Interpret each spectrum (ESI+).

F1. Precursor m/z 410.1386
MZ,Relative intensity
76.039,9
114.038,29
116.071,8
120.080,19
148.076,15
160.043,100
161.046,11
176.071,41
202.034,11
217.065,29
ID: C18H24N3O6S+; most likely C18H23N3O6S as [M+H]+. No structure assigned. Confidence 0.89. RT = 3.6 min.
Peak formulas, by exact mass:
- 76.039 C2H6NO2+
- 114.038 C5H8NS+
- 116.071 C5H10NO2+
- 120.080 C8H10N+
- 148.076 C9H10NO+
- 160.043 C6H10NO2S+
- 176.071 C10H10NO2+
- 202.034 C7H8NO6+
Chance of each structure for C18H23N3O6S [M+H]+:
- 22% CC1(C)SC(C(NC(=O)Cc2ccccc2)C(=O)NCC(=O)O)NC1C(=O)O (in silico)
- 78% not listed

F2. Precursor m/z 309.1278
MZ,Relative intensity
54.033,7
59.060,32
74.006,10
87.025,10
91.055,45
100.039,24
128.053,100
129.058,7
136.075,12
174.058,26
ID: [M+H]+ of C15H20N2O3S, probably benzylpenilloic acid, CC1(C)SC(CNC(=O)Cc2ccccc2)NC1C(=O)O. Confidence 0.75. RT = 3.6 min.
Peak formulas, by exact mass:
- 59.060 C2H7N2+
- 74.006 C2H4NS+
- 91.055 C7H7+ benzyl/tropylium
- 100.039 C4H6NO2+
- 128.053 C6H10NS+ (loss of C9H11NO3)
- 136.075 C8H10NO+ (piece *NC(=O)Cc1ccccc1)
- 174.058 C7H12NO2S+ (piece *CC1NC(C(=O)O)C(C)(C)S1)
Chance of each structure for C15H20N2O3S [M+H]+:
- 75% benzylpenilloic acid, CC1(C)SC(CNC(=O)Cc2ccccc2)NC1C(=O)O
- 25% not listed

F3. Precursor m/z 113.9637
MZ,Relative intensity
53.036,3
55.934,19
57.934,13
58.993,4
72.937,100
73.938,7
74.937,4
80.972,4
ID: Likely inorganic or metal-containing ion. Confidence 0.80. RT = 3.7 min

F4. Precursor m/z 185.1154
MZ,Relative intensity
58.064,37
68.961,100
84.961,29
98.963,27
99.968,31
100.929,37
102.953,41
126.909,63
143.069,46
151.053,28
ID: Precursor loses C3H6 to 143.069. RT = 3.7 min

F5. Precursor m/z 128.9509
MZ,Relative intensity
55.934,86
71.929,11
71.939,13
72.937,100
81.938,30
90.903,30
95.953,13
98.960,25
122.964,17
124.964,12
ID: Likely inorganic or metal-containing ion. Confidence 0.80. RT = 3.8 min

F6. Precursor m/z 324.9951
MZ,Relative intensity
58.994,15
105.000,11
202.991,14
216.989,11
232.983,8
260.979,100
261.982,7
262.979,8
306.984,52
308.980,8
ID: Likely inorganic or metal-containing ion. Confidence 0.80. RT = 3.8 min

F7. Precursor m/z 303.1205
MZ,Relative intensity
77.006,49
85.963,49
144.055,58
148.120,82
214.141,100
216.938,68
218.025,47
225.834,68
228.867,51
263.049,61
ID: Fragments with one fitting formula: 144.055 C8H6N3+. RT = 3.8 min

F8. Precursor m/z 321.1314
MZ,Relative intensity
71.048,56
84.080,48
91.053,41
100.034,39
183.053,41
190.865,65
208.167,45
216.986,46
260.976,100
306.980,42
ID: Fragments with one fitting formula: 84.080 C5H10N+. Commonly read as 84.080 (lysine or pipecolate immonium), though other structures fit. RT = 3.8 min

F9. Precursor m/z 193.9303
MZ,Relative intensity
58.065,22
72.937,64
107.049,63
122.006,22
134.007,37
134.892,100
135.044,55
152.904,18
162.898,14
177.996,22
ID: Likely inorganic or metal-containing ion. Confidence 0.80. RT = 3.9 min

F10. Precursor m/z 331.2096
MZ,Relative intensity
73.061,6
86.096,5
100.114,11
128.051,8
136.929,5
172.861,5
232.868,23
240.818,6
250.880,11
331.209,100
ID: Fragments with one fitting formula: 86.096 C5H12N+. Commonly read as 86.096 (leucine or isoleucine immonium), though other structures fit. RT = 4.0 min

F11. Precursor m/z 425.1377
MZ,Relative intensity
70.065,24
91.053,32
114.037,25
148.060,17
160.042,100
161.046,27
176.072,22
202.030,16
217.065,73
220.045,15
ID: Fragments with one fitting formula: 70.065 C4H8N+. Commonly read as 70.065 (proline immonium), though other structures fit. RT = 4.2 min

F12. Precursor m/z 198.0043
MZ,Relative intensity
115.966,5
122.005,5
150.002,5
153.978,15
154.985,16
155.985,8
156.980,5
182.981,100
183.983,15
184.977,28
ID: C8H8NOS2+; most likely C8H7NOS2 as [M+H]+. No structure assigned. Confidence 0.81. RT = 4.2 min.
Peak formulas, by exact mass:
- 122.005 C6H4NS+ (loss of C2H4OS)
- 150.002 C7H4NOS+ (loss of CH4S)
- 153.978 C6H4NS2+ (loss of C2H4O)
- 154.985 C6H5NS2+•
- 182.981 C7H5NOS2+•

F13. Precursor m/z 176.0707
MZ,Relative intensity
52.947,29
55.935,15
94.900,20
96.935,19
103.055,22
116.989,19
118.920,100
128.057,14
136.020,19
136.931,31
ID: Ion formula probably C10H10NO2+. Much of the strong signal is not assigned to this ion. RT = 4.4 min

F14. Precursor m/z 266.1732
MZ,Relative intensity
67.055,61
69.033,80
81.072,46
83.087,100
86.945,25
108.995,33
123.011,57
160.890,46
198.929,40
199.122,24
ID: Fragments with one fitting formula: 67.055 C5H7+. RT = 4.5 min

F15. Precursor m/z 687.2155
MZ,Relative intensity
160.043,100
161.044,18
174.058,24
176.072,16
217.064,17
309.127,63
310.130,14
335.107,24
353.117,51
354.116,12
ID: [M+H]+ of C32H38N4O9S2; a weak lead is CC1(C)SC(C(NC(=O)Cc2ccccc2)C(=O)N2C(C(NC(=O)Cc3ccccc3)C(=O)O)SC(C)(C)C2C(=O)O)NC1C(=O)O or something close to it. Confidence 0.68. RT = 4.5 min.
Peak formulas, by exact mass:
- 160.043 C6H10NO2S+
- 174.058 C7H12NO2S+
Chance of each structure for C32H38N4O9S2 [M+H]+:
- 68% CC1(C)SC(C(NC(=O)Cc2ccccc2)C(=O)N2C(C(NC(=O)Cc3ccccc3)C(=O)O)SC(C)(C)C2C(=O)O)NC1C(=O)O
- 32% not listed

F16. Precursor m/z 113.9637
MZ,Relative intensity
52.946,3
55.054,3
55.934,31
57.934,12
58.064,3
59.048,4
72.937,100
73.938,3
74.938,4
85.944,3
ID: Likely inorganic or metal-containing ion. Confidence 0.80. RT = 4.8 min

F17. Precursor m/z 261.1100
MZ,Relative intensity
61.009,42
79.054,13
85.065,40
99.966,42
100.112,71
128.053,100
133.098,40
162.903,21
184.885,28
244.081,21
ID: Fragments with one fitting formula: 100.112 C6H14N+, 79.054 C6H7+. RT = 4.8 min

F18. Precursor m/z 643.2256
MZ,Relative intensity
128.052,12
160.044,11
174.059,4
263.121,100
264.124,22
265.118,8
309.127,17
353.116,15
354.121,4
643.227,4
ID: Ion formula probably C31H39N4O7S2+. Confidence 0.80. RT = 5.0 min.
Peak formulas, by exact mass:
- 128.052 C6H10NS+
- 174.059 C7H12NO2S+
- 263.121 C14H19N2OS+
- 265.118 C13H17N2O4+
- 643.227 C31H39N4O7S2+ (precursor)
Chance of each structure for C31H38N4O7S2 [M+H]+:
- 10% CC1(C)SC(C(NC(=O)Cc2ccccc2)C(=O)O)NC1C(=O)N1C(CNC(=O)Cc2ccccc2)SC(C)(C)C1C(=O)O
- 90% not listed

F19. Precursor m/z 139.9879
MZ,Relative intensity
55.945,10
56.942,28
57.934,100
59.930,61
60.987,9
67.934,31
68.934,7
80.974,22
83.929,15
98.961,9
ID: Likely inorganic or metal-containing ion. Confidence 0.80. RT = 5.0 min

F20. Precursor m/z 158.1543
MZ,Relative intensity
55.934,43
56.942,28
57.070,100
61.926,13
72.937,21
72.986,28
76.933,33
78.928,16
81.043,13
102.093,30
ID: The ion is C9H20NO+. Much of the strong signal is not assigned to this ion. RT = 5.0 min

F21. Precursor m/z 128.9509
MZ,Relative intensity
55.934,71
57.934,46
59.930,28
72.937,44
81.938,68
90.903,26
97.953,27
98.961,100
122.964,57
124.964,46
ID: Likely inorganic or metal-containing ion. Confidence 0.80. RT = 5.1 min

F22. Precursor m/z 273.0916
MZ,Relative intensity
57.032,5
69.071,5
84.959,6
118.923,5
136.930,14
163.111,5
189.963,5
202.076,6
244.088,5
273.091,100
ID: Ion formula probably C19H13O2+. RT = 5.1 min

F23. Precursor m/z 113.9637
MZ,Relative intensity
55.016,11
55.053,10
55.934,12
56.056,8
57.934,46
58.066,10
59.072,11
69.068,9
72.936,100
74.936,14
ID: Likely inorganic or metal-containing ion. A better scan would help confirm this. Confidence 0.70. RT = 5.4 min

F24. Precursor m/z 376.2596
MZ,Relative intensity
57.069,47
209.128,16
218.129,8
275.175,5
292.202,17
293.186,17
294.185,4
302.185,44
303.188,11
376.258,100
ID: [M+H]+ of C21H33N3O3, probably CC(C)(C)C(=O)Nc1cc(NC(=O)C(C)(C)C)cc(NC(=O)C(C)(C)C)c1. Class: Benzene and substituted derivatives. Confidence 0.73. RT = 5.5 min.
Peak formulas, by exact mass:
- 57.069 C4H9+ (piece *C(C)(C)C)
- 209.128 C11H17N2O2+ (loss of C10H17NO)
- 218.129 C12H16N3O+ (loss of C9H18O2)
- 275.175 C16H23N2O2+ (piece *c1cc(NC(=O)C(C)(C)C)cc(NC(=O)C(C)(C)C)c1)
- 292.202 C16H26N3O2+ (piece *Nc1cc(NC(=O)C(C)(C)C)cc(NC(=O)C(C)(C)C)c1)
- 293.186 C16H25N2O3+ (loss of C5H9N)
- 294.185 C20H24NO+ (loss of CH10N2O2)
- 302.185 C17H24N3O2+ (loss of C4H10O)
- 376.258 C21H34N3O3+ (precursor)
Chance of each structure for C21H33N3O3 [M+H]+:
- 73% CC(C)(C)C(=O)Nc1cc(NC(=O)C(C)(C)C)cc(NC(=O)C(C)(C)C)c1
- 27% not listed

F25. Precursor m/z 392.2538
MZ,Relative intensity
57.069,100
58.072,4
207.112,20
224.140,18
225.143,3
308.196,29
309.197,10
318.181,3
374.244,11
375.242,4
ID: C21H34N3O4+; most likely C21H33N3O4 as [M+H]+. No structure assigned. Confidence 0.74. RT = 6.0 min.
Peak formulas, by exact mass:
- 57.069 C4H9+
- 207.112 C11H15N2O2+ (loss of C10H19NO2)
- 224.140 C11H18N3O2+ (loss of C10H16O2)
- 308.196 C16H26N3O3+ (loss of C5H8O)
- 374.244 C21H32N3O3+ (loss of H2O)
Chance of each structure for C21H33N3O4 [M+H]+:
- 19% CC(C)(C)C(=O)Nc1cc(NC(=O)C(C)(C)C)c(O)c(NC(=O)C(C)(C)C)c1 (in silico)
- 81% not listed

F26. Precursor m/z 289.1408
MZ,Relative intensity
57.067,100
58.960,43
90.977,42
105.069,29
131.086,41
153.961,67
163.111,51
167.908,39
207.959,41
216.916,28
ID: Fragments with one fitting formula: 131.086 C10H11+, 105.069 C8H9+. RT = 6.1 min

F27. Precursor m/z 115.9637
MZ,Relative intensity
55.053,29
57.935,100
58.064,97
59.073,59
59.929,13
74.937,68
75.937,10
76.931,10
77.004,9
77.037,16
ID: Not annotated. RT = 6.5 min

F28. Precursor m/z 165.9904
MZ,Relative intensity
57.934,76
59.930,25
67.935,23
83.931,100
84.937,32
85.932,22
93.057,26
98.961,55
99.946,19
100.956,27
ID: Likely inorganic or metal-containing ion. Confidence 0.80. RT = 6.5 min

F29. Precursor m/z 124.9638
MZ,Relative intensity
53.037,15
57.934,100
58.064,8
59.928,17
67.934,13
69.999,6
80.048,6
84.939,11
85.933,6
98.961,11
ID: Likely inorganic or metal-containing ion. Confidence 0.80. RT = 6.5 min

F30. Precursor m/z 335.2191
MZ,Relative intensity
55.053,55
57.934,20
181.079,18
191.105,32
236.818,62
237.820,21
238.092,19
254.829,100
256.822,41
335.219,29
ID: Fragments with one fitting formula: 55.053 C4H7+. RT = 6.6 min

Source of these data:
Species: Mus musculus
MS platform: 1200 series LC/MSD SL
Run details: extract: acetonitrile; material: co-culture of fallopian tube cells and ovarian tissue in agarose
Title: Norepinephrine extraction from mouse ovary
MassIVE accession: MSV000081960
